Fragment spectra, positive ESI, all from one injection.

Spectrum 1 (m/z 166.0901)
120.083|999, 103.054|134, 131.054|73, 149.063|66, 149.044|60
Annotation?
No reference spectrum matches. Tentative formulas, best first: C6H16NO2S+ 0.77. The first would be C6H15NO2S as [M+H]+. If C6H16NO2S+: assigned ions: 131.054 C6H11OS+, 120.083 C5H14NS+. Neutral losses: CH2O2 to 120.083. Elutes at 0.8 min.

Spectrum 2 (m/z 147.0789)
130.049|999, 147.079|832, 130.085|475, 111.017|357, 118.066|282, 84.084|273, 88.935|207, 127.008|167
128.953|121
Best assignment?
Ion formula C5H11N2O3+; adduct and structure open. A better scan would help confirm this. Elutes at 0.9 min.

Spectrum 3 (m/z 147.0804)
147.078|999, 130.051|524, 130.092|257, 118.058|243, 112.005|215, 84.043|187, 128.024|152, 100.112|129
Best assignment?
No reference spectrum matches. Formula: undetermined. Low-mass fragments fit 100.112 C6H14N+. Elutes at 0.9 min.

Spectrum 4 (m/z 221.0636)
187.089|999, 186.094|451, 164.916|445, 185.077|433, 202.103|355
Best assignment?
Reads as calcium adduct ion (CaC9H13N2O2+). A better scan would help confirm this. Elutes at 1.0 min.

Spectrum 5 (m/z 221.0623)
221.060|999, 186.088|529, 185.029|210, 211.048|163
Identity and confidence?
Ion formula C10H10ClN4+; adduct and structure open. A better scan would help confirm this. Elutes at 1.1 min.

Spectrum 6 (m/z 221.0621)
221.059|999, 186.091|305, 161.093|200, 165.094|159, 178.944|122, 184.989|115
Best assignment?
Ion formula C10H10ClN4+; adduct and structure open. A better scan would help confirm this. Elutes at 1.2 min.

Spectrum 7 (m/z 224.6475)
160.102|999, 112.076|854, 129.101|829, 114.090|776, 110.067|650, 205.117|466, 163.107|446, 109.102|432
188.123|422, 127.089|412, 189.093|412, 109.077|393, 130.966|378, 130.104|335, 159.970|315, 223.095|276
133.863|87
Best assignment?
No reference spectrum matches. Formula: undetermined. Elutes at 1.7 min.

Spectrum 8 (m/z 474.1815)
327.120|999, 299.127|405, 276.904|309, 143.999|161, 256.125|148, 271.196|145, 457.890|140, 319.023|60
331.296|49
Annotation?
[M+H]+ of C20H23N7O7; a weak lead is Folinic acid, Nc1nc(=O)c2c([nH]1)NCC(CNc1ccc(C(=O)NC(CCC(=O)O)C(=O)O)cc1)N2C=O or something close to it. A better scan would help confirm this. Elutes at 1.8 min.
Chance of each structure for C20H23N7O7 [M+H]+: 38% Folinic acid, Nc1nc(=O)c2c([nH]1)NCC(CNc1ccc(C(=O)NC(CCC(=O)O)C(=O)O)cc1)N2C=O; 8% 10-Formyltetrahydrofolate, Nc1nc2c(c(=O)[nH]1)NC(CN(C=O)c1ccc(C(=O)NC(CCC(=O)O)C(=O)O)cc1)CN2; 54% none of these

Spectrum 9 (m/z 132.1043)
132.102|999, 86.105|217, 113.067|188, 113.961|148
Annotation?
Ion formula C6H14NO2+; adduct and structure open. A better scan would help confirm this. Elutes at 2.0 min.

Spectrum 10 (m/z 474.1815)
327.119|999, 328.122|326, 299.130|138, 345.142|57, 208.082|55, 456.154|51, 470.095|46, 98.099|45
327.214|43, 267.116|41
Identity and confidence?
Tentatively Folinic acid, Nc1nc(=O)c2c([nH]1)NCC(CNc1ccc(C(=O)NC(CCC(=O)O)C(=O)O)cc1)N2C=O (C20H23N7O7, [M+H]+). Class: Carboxylic acids and derivatives. Elutes at 2.1 min.
Chance of each structure for C20H23N7O7 [M+H]+: 53% Folinic acid, Nc1nc(=O)c2c([nH]1)NCC(CNc1ccc(C(=O)NC(CCC(=O)O)C(=O)O)cc1)N2C=O; 13% CN1C(=O)c2nc(N)nc(=O)n2CC1CNc1ccc(C(=O)NC(CCC(=O)O)C(=O)O)cc1; 7% Nc1nc(O)c2c(n1)NC(CNc1ccc(C(=O)NC(CCC(=O)O)C(=O)O)cc1)CN2C=O; 4% Nc1nc2c(c(=O)n1C=O)NC(CNc1ccc(C(=O)NC(CCC(=O)O)C(=O)O)cc1)CN2; 4% 10-Formyltetrahydrofolate, Nc1nc2c(c(=O)[nH]1)NC(CN(C=O)c1ccc(C(=O)NC(CCC(=O)O)C(=O)O)cc1)CN2; 19% none of these

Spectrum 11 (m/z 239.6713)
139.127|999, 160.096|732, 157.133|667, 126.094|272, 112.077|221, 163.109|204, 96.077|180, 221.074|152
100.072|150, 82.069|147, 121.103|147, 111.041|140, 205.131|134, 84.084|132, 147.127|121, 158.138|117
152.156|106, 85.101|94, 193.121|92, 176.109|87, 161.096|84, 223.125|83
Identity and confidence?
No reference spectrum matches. Formula: undetermined. Elutes at 2.2 min.

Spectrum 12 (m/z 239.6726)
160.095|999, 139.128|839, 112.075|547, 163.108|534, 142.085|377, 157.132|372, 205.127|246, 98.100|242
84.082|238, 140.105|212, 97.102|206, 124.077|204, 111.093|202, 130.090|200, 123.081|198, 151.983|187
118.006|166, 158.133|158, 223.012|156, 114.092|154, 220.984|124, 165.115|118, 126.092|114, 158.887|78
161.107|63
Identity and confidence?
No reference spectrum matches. Formula: undetermined. Elutes at 2.2 min.

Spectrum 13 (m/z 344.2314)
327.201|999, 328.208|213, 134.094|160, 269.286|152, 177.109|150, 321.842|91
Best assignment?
Best structure, with high confidence: heptaethylene glycol, OCCOCCOCCOCCOCCOCCOCCO (C14H30O8, [M+NH4]+). Class: Organooxygen compounds. A better scan would help confirm this. Elutes at 2.3 min.
Chance of each structure for C14H30O8 [M+NH4]+: 90% heptaethylene glycol, OCCOCCOCCOCCOCCOCCOCCO; 10% none of these

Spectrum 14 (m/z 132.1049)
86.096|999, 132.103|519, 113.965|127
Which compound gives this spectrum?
C6H14NO2+; most likely C6H13NO2 as [M+H]+. No structure assigned. Class: Carboxylic acids and derivatives. Elutes at 2.3 min.

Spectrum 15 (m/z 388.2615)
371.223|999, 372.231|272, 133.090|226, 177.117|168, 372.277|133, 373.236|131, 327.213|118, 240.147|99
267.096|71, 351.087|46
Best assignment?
Tentative composition C16H38NO9+. A better scan would help confirm this. Some main peaks are unassigned, so the spectrum may be mixed. Elutes at 2.4 min.

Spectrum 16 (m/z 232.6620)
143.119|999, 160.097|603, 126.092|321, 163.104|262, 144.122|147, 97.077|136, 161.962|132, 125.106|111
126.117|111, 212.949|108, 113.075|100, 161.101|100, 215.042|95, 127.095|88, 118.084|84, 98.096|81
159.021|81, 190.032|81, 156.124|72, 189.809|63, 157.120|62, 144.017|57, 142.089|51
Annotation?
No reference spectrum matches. Formula: undetermined. Elutes at 2.5 min.

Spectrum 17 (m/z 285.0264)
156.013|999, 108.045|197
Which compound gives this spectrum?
[M+H]+ of C10H9ClN4O2S, probably Sulfachloropyridazine, Nc1ccc(S(=O)(=O)Nc2ccc(Cl)nn2)cc1. Class: Benzene and substituted derivatives. Elutes at 2.6 min.
Chance of each structure for C10H9ClN4O2S [M+H]+: 90% Sulfachloropyridazine, Nc1ccc(S(=O)(=O)Nc2ccc(Cl)nn2)cc1; 4% Sulfaclozine, Nc1ccc(S(=O)(=O)Nc2cncc(Cl)n2)cc1; 6% none of these

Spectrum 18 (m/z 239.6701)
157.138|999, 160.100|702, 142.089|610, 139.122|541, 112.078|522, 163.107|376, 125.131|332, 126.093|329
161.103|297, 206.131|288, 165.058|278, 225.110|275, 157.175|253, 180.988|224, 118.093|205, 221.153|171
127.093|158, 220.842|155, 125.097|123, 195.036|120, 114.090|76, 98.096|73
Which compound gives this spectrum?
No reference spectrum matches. Formula: undetermined. Elutes at 2.8 min.

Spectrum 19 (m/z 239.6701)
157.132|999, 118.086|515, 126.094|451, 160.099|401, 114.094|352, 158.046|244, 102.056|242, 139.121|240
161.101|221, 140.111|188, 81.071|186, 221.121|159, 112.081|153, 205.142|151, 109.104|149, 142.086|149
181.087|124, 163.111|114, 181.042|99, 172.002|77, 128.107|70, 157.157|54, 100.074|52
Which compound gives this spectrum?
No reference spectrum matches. Formula: undetermined. Elutes at 2.8 min.

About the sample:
Source: Homo sapiens
Mass spectrometer: maXis
Preparation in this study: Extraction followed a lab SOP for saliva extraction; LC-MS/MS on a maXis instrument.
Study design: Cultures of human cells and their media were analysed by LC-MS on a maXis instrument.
Method: maXis
Material: cell culture
Project: Human cell cultures
Accession: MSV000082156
